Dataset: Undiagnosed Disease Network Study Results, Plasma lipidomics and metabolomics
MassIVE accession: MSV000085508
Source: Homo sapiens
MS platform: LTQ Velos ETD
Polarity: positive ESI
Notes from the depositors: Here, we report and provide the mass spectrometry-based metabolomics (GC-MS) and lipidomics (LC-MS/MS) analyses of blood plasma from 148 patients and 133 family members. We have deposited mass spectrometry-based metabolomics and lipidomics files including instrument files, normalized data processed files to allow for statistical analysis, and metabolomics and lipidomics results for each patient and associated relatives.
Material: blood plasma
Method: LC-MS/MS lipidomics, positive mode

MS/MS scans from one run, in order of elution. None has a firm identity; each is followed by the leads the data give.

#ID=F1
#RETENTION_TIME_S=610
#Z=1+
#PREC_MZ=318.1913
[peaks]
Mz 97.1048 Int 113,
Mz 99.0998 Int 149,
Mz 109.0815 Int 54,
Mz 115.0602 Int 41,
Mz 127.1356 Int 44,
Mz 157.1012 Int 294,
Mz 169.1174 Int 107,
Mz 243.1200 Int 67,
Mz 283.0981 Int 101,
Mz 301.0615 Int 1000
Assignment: Composition C15H28NO6+; not identified further. This scan alone may not settle the call. Some main peaks are unassigned, so the spectrum may be mixed.

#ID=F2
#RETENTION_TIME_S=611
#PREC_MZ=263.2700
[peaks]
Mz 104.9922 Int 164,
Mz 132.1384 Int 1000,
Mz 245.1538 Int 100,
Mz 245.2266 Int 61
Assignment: Best ion formula, uncertain: C14H35N2O2+.
Annotated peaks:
132.1384 = C7H18NO+

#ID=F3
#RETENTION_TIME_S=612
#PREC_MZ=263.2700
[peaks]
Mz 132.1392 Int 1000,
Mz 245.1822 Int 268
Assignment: Best ion formula, uncertain: C14H35N2O2+. This scan alone may not settle the call.
Annotated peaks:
132.1392 = C7H18NO+

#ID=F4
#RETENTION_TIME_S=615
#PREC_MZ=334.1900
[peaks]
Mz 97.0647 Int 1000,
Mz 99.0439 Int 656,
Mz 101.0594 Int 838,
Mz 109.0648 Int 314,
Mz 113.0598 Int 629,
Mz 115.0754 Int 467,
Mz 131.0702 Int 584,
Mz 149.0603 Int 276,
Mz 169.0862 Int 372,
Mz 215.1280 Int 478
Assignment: Small ions: 131.0702 C6H11O3+, 115.0754 C6H11O2+, 113.0598 C6H9O2+, 109.0648 C7H9O+, 99.0439 C5H7O2+, 97.0647 C6H9O+. Formula: undetermined. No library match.

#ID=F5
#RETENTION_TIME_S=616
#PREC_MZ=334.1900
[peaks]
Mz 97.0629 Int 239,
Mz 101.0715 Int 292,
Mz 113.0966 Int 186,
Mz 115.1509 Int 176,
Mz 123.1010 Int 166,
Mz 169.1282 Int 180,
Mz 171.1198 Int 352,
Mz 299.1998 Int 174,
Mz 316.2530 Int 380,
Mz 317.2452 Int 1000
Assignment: Small ions: 113.0966 C7H13O+, 101.0715 C4H9N2O+. Formula: undetermined. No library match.

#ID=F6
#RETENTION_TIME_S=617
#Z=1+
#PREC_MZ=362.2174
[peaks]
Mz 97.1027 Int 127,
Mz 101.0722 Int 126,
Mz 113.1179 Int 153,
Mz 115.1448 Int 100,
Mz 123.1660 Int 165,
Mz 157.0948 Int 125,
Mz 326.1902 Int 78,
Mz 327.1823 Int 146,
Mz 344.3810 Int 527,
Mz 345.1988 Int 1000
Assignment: Composition C17H32NO7+; not identified further. This scan alone may not settle the call.

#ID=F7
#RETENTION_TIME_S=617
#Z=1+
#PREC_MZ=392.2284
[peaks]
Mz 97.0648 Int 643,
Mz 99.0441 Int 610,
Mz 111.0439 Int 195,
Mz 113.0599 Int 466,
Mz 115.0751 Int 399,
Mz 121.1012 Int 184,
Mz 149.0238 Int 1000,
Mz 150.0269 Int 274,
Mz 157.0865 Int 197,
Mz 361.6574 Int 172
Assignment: Best ion formula, uncertain: C18H34NO8+. This scan alone may not settle the call.
Annotated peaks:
157.0865 = C8H13O3+
149.0238 = C8H5O3+
121.1012 = C9H13+
115.0751 = C6H11O2+
113.0599 = C6H9O2+
111.0439 = C6H7O2+
99.0441 = C5H7O2+
97.0648 = C6H9O+

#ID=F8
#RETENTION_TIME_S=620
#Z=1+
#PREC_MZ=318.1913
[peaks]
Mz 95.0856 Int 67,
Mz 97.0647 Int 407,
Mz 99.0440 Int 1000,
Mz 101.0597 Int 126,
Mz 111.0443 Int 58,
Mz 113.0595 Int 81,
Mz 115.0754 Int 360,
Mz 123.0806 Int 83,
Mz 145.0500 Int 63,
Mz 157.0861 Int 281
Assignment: Ion C15H28NO6+, likely [M+NH4]+ of C15H24O6; structure open.
Annotated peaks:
157.0861 = C8H13O3+
145.0500 = C6H9O4+
123.0806 = C8H11O+
115.0754 = C6H11O2+
113.0595 = C6H9O2+
111.0443 = C6H7O2+
101.0597 = C5H9O2+
99.0440 = C5H7O2+
97.0647 = C6H9O+
95.0856 = C7H11+
Chance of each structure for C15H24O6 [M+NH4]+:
CC=COC1C(C2COC(C)(C)O2)OC2OC(C)(C)OC21: 0.11
none of these: 0.89
